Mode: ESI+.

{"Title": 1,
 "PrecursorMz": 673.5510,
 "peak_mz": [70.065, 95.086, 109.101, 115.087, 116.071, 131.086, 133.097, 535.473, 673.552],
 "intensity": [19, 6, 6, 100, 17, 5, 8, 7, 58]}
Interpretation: Fragments with one fitting formula: 133.097 C5H13N2O2+, 131.086 C10H11+, 116.071 C5H10NO2+, 115.087 C5H11N2O+, 109.101 C8H13+, 95.086 C7H11+, 70.065 C4H8N+. Tentative formulas, best first: C41H73N2O5+ (score 0.27, explains 100%). It comes off at 21.9 min.

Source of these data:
Source: Vibrio coralliilyticus
Mass spectrometer: impact II
Study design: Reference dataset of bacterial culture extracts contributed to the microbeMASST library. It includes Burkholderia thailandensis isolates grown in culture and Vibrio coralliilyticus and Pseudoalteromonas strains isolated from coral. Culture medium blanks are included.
Extract: dried (lyophilized) material
Material: bacterial culture from coral isolate
